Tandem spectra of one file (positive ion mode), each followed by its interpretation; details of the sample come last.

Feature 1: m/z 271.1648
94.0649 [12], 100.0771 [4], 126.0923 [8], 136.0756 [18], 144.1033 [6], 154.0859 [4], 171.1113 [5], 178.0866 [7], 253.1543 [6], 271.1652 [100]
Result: Ion C13H23N2O4+, likely [M+H]+ of C13H22N2O4; structure open. This scan alone may not settle the call. Elutes at 2.2 min.
Annotated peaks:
  94.0649 = C6H8N+ (loss of C7H15NO4)
  126.0923 = C7H12NO+ (loss of C6H11NO3)
  136.0756 = C8H10NO+ (loss of C5H13NO3)
  154.0859 = C8H12NO2+ (loss of C5H11NO2)
  178.0866 = C10H12NO2+ (loss of C3H11NO2)
  253.1543 = C13H21N2O3+ (loss of H2O)
  271.1652 = C13H23N2O4+ precursor

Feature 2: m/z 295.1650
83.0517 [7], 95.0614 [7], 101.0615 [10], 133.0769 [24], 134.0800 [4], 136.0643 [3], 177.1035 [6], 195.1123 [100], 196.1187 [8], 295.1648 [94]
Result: Formula candidates: C15H23N2O4+, score 0.23. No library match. Elutes at 2.4 min.

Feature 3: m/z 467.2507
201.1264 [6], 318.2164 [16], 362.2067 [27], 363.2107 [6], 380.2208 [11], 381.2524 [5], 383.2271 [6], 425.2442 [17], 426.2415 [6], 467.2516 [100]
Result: Ion C22H35N4O7+, likely [M+H]+ of C22H34N4O7; structure open. Likely class: Carboxylic acids and derivatives. This scan alone may not settle the call. Elutes at 2.6 min.
Structure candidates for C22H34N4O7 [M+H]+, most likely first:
  CC(=O)NC(CCCCN=c1ccn(CCCCC(NC(C)=O)C(=O)O)c(C)c1O)C(=O)O 0.11
  other 0.89
Annotated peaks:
  201.1264 = C12H15N3+•
  318.2164 = C18H28N3O2+ (loss of C4H7NO5)
  362.2067 = C19H28N3O4+ (loss of C3H7NO3)
  381.2524 = C21H35NO5+•
  467.2516 = C22H35N4O7+ precursor

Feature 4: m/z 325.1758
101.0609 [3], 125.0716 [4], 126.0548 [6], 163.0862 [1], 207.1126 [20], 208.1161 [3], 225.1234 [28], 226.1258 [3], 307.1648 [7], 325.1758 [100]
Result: Ion C16H25N2O5+, likely [M+H]+ of C16H24N2O5; structure open. This scan alone may not settle the call. Elutes at 2.7 min.
Structure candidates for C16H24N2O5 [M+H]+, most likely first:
  Z-DAP(BOC)-OL, CC(C)(C)OC(=O)NCC(CO)NC(=O)OCc1ccccc1 0.09
  CC(C)(C)OC(=O)NC(CO)CNC(=O)OCc1ccccc1 0.06
  other 0.85
Annotated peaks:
  125.0716 = C6H9N2O+
  126.0548 = C6H8NO2+ (loss of C10H17NO3)
  163.0862 = C9H11N2O+ (loss of C7H14O4)
  207.1126 = C11H15N2O2+ (loss of C5H10O3)
  225.1234 = C11H17N2O3+ (loss of C5H8O2)
  307.1648 = C16H23N2O4+ (loss of H2O)
  325.1758 = C16H25N2O5+ precursor

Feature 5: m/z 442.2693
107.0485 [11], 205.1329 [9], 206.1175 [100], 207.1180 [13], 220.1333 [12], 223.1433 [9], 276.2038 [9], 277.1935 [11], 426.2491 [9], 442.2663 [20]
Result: Ion C25H36N3O4+, likely [M+H]+ of C25H35N3O4; structure open. Likely class: Phenols. Elutes at 3.1 min.
Structure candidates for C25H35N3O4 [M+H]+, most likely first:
  NCCCCN(CCCNC(=O)CCc1ccc(O)cc1)C(=O)CCc1ccc(O)cc1 (in silico) 0.11
  O=C(CCc1ccc(O)cc1)NCCCCNCCCNC(=O)CCc1ccc(O)cc1 (in silico) 0.05
  other 0.84
Annotated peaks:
  107.0485 = C7H7O+
  205.1329 = C12H17N2O+
  206.1175 = C12H16NO2+
  220.1333 = C13H18NO2+
  223.1433 = C12H19N2O2+
  442.2663 = C25H36N3O4+ precursor

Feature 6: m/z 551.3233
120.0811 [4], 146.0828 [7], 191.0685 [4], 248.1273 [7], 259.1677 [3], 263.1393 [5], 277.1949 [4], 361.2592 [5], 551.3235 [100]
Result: Ion C31H43N4O5+, likely [M+H]+ of C31H42N4O5; structure open. Elutes at 3.5 min.
Structure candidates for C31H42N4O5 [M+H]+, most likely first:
  COc1ccc(C=CC(=O)N2CCCCN(C=O)CCCNC(c3ccccc3)CC(=O)NCCC2)cc1OC (in silico) 0.17
  other 0.83
Annotated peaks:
  120.0811 = C8H10N+
  191.0685 = C9H9N3O2+•
  248.1273 = C14H18NO3+
  259.1677 = C15H21N3O+•
  263.1393 = C14H19N2O3+
  277.1949 = C21H25+
  361.2592 = C20H33N4O2+ (loss of C11H10O3)
  551.3235 = C31H43N4O5+ precursor

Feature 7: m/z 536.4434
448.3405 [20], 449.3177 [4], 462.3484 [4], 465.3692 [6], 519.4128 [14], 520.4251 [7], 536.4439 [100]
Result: Ion C31H58N3O4+, likely [M+H]+ of C31H57N3O4; structure open. Likely class: Steroids and steroid derivatives. Elutes at 3.6 min.
Structure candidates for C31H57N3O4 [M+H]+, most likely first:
  CC(CCC(=O)NCCCNCCCCN)C1CCC2C3C(O)C(O)C4CC(O)CCC4(C)C3CCC12C (in silico) 0.13
  Spermidine-CA, CC(CCC(=O)NCCCNCCCCN)C1CCC2C3C(O)CC4CC(O)CCC4(C)C3CC(O)C12C (in silico) 0.03
  other 0.84
Annotated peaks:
  448.3405 = C27H46NO4+ (loss of C4H12N2)
  465.3692 = C27H49N2O4+ (loss of C4H9N)
  520.4251 = C31H56N2O4+•
  536.4439 = C31H58N3O4+ precursor

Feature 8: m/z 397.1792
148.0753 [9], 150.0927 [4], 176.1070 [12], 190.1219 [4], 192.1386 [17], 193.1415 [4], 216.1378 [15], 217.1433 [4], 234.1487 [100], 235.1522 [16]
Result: Tentative composition C19H29N2O5S+. Elutes at 3.7 min.
Annotated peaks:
  148.0753 = C9H10NO+
  176.1070 = C11H14NO+
  192.1386 = C12H18NO+
  216.1378 = C14H18NO+ (loss of C5H11NO4S)
  234.1487 = C14H20NO2+ (loss of C5H9NO3S)

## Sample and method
Species: Mus musculus
MS platform: maXis
Genotype: ChAT-Cre
Method: C18 UHPLC maXis positive
Material: fecal pellet
Time: post-injection day 9
Treatment: DREADD stimulation
Extract: 50% methanol
Latitude and longitude as deposited: 34.15 N, 118.14 W
Project: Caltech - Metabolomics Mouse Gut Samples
